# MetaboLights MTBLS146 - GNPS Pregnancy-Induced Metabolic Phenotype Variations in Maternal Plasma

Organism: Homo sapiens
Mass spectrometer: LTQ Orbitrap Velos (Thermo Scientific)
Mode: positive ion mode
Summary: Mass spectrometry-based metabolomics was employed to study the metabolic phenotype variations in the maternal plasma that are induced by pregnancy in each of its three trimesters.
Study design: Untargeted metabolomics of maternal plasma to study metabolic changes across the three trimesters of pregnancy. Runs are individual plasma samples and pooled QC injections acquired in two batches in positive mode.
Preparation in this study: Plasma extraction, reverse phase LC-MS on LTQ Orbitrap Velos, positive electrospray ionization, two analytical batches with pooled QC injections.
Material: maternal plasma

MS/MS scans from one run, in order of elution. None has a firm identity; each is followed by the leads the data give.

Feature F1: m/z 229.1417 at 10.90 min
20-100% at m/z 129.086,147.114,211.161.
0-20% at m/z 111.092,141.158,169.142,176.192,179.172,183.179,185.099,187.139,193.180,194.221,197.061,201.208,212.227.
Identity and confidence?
Best ion formula, uncertain: C12H21O4+. A better scan would help confirm this. Some main peaks are unassigned, so the spectrum may be mixed.

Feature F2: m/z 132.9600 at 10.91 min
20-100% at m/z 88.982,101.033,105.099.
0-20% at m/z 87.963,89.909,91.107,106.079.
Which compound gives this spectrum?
Reads as inorganic or metal-containing ion. A better scan would help confirm this.

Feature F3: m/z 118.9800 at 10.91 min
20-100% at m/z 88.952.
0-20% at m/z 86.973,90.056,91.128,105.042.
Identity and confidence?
Reads as inorganic or metal-containing ion. A better scan would help confirm this.

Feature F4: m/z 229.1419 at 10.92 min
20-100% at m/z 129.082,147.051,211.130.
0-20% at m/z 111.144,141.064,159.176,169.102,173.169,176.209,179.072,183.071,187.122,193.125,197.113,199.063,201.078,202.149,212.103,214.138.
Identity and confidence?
Best ion formula, uncertain: C12H21O4+. A better scan would help confirm this. Some main peaks are unassigned, so the spectrum may be mixed.

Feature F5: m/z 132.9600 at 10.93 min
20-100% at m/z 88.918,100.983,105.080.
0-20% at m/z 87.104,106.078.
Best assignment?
Reads as inorganic or metal-containing ion. A better scan would help confirm this.

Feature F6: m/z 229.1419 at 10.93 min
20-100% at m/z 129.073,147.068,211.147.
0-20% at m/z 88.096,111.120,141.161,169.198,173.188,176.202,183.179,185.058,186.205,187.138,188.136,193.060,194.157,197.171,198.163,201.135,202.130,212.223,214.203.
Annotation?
Best ion formula, uncertain: C12H21O4+. A better scan would help confirm this. Some main peaks are unassigned, so the spectrum may be mixed.

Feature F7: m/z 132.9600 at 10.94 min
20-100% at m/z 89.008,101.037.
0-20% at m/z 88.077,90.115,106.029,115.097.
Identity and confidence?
Reads as inorganic or metal-containing ion. A better scan would help confirm this.

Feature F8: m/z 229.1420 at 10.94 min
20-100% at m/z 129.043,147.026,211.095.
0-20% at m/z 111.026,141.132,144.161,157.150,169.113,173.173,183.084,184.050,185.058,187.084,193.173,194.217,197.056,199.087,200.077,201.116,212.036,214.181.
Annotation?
Best ion formula, uncertain: C12H21O4+. A better scan would help confirm this. Some main peaks are unassigned, so the spectrum may be mixed.

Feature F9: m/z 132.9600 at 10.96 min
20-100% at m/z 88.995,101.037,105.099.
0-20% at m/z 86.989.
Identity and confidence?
Reads as inorganic or metal-containing ion. A better scan would help confirm this.

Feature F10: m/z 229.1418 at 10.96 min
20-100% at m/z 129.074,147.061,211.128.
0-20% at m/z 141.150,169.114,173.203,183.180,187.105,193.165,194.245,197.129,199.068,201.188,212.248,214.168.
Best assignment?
Best ion formula, uncertain: C12H21O4+. A better scan would help confirm this.

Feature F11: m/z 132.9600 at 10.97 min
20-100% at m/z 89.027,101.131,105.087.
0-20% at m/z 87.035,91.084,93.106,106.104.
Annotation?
Reads as inorganic or metal-containing ion. A better scan would help confirm this.

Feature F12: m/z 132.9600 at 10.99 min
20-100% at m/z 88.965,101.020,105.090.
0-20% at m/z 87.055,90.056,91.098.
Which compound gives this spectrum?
Reads as inorganic or metal-containing ion. A better scan would help confirm this.

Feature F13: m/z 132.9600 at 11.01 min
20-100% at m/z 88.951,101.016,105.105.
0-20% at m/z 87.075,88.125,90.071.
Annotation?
Reads as inorganic or metal-containing ion. A better scan would help confirm this.

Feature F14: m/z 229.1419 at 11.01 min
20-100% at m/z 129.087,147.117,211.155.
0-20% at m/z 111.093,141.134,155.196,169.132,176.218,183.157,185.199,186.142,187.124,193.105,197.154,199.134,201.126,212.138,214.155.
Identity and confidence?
Best ion formula, uncertain: C12H21O4+. A better scan would help confirm this. Some main peaks are unassigned, so the spectrum may be mixed.

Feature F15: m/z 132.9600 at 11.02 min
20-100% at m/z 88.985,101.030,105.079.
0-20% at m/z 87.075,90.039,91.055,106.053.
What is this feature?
Reads as inorganic or metal-containing ion. A better scan would help confirm this.

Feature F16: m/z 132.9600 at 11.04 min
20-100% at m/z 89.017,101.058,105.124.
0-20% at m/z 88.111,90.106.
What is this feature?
Reads as inorganic or metal-containing ion. A better scan would help confirm this.

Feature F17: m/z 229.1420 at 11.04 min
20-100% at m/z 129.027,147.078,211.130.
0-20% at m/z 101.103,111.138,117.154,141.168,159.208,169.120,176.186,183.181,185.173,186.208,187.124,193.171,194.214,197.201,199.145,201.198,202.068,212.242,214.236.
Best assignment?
Best ion formula, uncertain: C12H21O4+. A better scan would help confirm this. Some main peaks are unassigned, so the spectrum may be mixed.

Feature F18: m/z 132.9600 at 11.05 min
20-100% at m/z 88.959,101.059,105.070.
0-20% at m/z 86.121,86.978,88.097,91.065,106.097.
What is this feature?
Reads as inorganic or metal-containing ion. A better scan would help confirm this.

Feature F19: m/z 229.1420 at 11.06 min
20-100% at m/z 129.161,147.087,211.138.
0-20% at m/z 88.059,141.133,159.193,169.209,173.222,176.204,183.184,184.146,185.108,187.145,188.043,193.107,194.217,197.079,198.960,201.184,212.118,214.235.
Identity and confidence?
Best ion formula, uncertain: C12H21O4+. A better scan would help confirm this. Some main peaks are unassigned, so the spectrum may be mixed.

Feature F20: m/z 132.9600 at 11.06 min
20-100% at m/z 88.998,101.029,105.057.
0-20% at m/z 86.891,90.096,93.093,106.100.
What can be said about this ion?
Reads as inorganic or metal-containing ion. A better scan would help confirm this.

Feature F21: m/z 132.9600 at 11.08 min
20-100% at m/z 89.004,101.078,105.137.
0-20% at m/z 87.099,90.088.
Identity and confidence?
Reads as inorganic or metal-containing ion. A better scan would help confirm this.

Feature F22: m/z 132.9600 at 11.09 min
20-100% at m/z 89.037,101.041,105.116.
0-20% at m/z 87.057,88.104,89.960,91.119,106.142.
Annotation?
Reads as inorganic or metal-containing ion. A better scan would help confirm this.
